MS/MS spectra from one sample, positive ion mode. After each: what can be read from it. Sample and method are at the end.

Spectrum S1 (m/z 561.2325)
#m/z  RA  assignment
231.065  103  C13H11O4+
273.074  26
285.075  69
327.122  1000
399.180  62
489.174  347
561.231  178  precursor
-> Tentative composition C27H38NaO11+. This scan alone may not settle the call. Retention 384 s.

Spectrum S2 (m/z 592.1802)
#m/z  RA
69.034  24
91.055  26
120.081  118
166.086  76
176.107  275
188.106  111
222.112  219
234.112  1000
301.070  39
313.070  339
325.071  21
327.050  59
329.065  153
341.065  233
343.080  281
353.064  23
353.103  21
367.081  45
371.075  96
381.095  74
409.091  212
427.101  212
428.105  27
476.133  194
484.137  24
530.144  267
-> Fragments with one fitting formula: 120.081 C8H10N+. Ranked ion formulas (unconfirmed): C31H30NO11+ (score 0.36, explains 97%); C24H35NO14P+ (score 0.08, explains 100%). Retention 387 s.

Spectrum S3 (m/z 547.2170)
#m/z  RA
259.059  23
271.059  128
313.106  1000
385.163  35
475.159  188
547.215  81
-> Ranked ion formulas (unconfirmed): C28H35O11+ (score 0.83, explains 95%). Assuming C28H35O11+: fragment formulas: 475.159 C24H27O10+, 313.106 C18H17O5+, 271.059 C15H11O5+. Retention 387 s.

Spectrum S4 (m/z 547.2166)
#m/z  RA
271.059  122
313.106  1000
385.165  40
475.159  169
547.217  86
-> Ranked ion formulas (unconfirmed): C28H35O11+ (score 0.79, explains 100%); C21H40O14P+ (score 0.09, explains 100%). Assuming C28H35O11+: peaks explained: 475.159 C24H27O10+, 385.165 C22H25O6+, 313.106 C18H17O5+, 271.059 C15H11O5+. Retention 388 s.

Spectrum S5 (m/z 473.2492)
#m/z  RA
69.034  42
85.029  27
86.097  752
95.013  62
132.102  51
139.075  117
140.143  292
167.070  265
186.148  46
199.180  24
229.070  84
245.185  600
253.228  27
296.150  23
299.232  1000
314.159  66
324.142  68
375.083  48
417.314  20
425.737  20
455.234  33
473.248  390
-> Fragments with one fitting formula: 140.143 C9H18N+, 95.013 C5H3O2+, 86.097 C5H12N+. Ranked ion formulas (unconfirmed): C22H37N2O9+ (score 0.36, explains 92%). Retention 391 s.

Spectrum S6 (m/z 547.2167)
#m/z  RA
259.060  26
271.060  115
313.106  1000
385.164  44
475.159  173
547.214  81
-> Ranked ion formulas (unconfirmed): C28H35O11+ (score 0.83, explains 88%); C21H40O14P+ (score 0.11, explains 92%). Assuming C28H35O11+: fragments: 475.159 C24H27O10+, 385.164 C22H25O6+, 313.106 C18H17O5+, 271.060 C15H11O5+. Retention 389 s.

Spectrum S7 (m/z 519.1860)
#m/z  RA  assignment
171.905  23
171.995  22
191.070  35
217.049  65  C12H9O4+
255.062  27
283.058  40
285.075  101  C16H13O5+
299.061  64  C9H15O11+
301.070  1000  C16H13O6+
357.132  716  C20H21O6+ (loss of C6H10O5)
399.228  58
463.127  52
486.309  71
519.185  424  precursor
-> Ion C26H31O11+, likely [M+H]+ of C26H30O11; structure open. Retention 390 s.
Ranked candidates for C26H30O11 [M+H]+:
- CC(C)=CCc1c(OC2OC(CO)C(O)C(O)C2O)cc2c(c1O)C(=O)C(c1ccc(O)cc1O)CO2, p=35%
- not listed, p=65%

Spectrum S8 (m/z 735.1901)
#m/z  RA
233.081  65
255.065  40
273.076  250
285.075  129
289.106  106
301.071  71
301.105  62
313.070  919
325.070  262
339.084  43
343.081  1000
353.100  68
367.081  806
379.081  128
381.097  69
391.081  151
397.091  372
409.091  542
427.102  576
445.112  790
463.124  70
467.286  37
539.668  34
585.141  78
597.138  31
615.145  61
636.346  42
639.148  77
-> Ranked ion formulas (unconfirmed): C37H35O16+ (score 0.43, explains 97%); C30H40O19P+ (score 0.37, explains 100%); C35H36NaO16+ (score 0.12, explains 100%). Retention 386 s.

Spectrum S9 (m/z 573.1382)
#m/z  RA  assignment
403.116  28
411.105  34
555.127  1000  C31H23O10+ (loss of H2O)
573.140  197  precursor
-> Ion C31H25O11+, likely [M+H]+ of C31H24O11; structure open. This scan alone may not settle the call. Retention 386 s.
Ranked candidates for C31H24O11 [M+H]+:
- COc1ccc(C2CC(=O)c3c(O)cc(O)c(C4C(=O)c5c(O)cc(O)cc5OC4c4ccc(O)cc4)c3O2)cc1O, p=25%
- not listed, p=75%

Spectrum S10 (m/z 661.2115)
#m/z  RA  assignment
71.050  45  C4H7O+
85.029  55  C4H5O2+
313.070  289  C17H13O6+
341.065  1000  C18H13O7+
353.064  23
369.058  25
395.076  49  C21H15O8+
423.069  179  C22H15O9+
425.122  21
441.081  77  C22H17O10+
443.133  222  C23H23O9+
497.142  351  C26H25O10+ (loss of C6H12O5)
515.156  35
-> Tentative composition C32H37O15+. Retention 388 s.

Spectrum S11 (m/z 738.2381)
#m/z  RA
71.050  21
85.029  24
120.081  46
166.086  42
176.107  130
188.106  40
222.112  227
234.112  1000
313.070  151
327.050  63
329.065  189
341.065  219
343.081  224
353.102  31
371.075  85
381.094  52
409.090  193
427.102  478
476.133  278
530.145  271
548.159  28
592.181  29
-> Ranked ion formulas (unconfirmed): C37H40NO15+ (score 0.35, explains 97%). Retention 389 s.

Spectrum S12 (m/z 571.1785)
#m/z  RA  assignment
55.055  33  C4H7+
57.070  33  C4H9+
67.055  26  C5H7+
69.070  53  C5H9+
71.086  16  C5H11+
81.070  29  C6H9+
83.086  60  C6H11+
85.102  19  C6H13+
93.070  31  C7H9+
95.086  33  C7H11+
97.101  77  C7H13+
105.070  23  C8H9+
107.086  32  C8H11+
111.117  32  C8H15+
121.101  37  C9H13+
135.117  35  C10H15+
138.161  19
147.116  18
152.061  20
177.054  32  C10H9O3+
180.925  19
233.080  45  C13H13O4+
365.120  227  C16H22NaO8+
505.080  20
513.137  141  C24H26NaO11+ (loss of C3H6O)
571.177  1000  precursor
-> Tentative composition C27H32NaO12+. Retention 386 s.

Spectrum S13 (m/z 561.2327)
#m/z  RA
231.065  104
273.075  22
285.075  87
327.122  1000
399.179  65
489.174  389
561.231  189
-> Ranked ion formulas (unconfirmed): C29H37O11+ (score 0.86, explains 92%); C22H42O14P+ (score 0.08, explains 100%). Assuming C29H37O11+: fragment formulas: 489.174 C25H29O10+, 399.179 C23H27O6+, 327.122 C19H19O5+, 285.075 C16H13O5+, 231.065 C13H11O4+. Retention 385 s.

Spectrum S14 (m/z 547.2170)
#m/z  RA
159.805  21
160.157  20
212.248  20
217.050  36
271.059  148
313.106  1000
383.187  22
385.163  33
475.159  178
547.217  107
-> Ranked ion formulas (unconfirmed): C28H35O11+ (score 0.84, explains 80%). Assuming C28H35O11+: peaks explained: 475.159 C24H27O10+, 313.106 C18H17O5+, 271.059 C15H11O5+. Retention 390 s.

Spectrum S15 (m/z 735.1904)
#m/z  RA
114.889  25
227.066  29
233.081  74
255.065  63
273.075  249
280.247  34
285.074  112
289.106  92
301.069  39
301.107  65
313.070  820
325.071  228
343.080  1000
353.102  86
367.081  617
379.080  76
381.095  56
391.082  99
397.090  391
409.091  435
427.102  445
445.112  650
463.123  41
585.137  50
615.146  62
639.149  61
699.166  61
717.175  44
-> Ranked ion formulas (unconfirmed): C30H40O19P+ (score 0.29, explains 100%); C35H36NaO16+ (score 0.10, explains 100%). Retention 387 s.

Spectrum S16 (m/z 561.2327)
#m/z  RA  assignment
231.064  114  C13H11O4+
273.075  32
285.076  75  C16H13O5+
327.122  1000
393.114  26
399.178  65  C21H28NaO6+ (loss of C6H10O5)
489.174  430
561.229  160  precursor
-> Tentative composition C27H38NaO11+. This scan alone may not settle the call. Retention 386 s.

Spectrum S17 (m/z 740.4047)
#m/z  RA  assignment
147.116  25
207.759  23
222.112  24
234.113  201  C13H16NO3+
235.115  112
236.117  34
275.200  210  C18H27O2+
306.278  28
307.226  26
310.994  27
312.766  24
330.064  30
342.070  34
343.072  48
344.084  31
349.236  1000  C21H33O4+
367.246  80  C21H35O5+
381.263  418  C22H37O5+
410.093  32
411.093  27
427.102  66
428.105  93  C14H22NO14+
429.109  120
476.134  40
477.138  38
478.140  33
531.143  41
532.149  87
-> Tentative composition C34H62NO16+. Retention 389 s.

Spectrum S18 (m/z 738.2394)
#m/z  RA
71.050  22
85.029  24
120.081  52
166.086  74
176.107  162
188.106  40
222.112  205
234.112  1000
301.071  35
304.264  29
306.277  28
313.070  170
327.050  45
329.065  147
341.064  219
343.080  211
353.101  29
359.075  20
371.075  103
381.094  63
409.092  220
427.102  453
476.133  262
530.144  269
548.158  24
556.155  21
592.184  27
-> Fragments with one fitting formula: 120.081 C8H10N+. Ranked ion formulas (unconfirmed): C37H40NO15+ (score 0.49, explains 97%). Retention 387 s.

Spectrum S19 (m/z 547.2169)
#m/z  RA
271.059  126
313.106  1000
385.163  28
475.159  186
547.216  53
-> Ranked ion formulas (unconfirmed): C28H35O11+ (score 0.83, explains 100%). Assuming C28H35O11+: fragments: 475.159 C24H27O10+, 313.106 C18H17O5+, 271.059 C15H11O5+. Retention 386 s.

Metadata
Species: Senna alexandrina
Acquired on: Orbitrap Fusion
Run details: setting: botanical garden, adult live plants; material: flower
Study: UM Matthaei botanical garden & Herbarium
Tags: Plant peptides
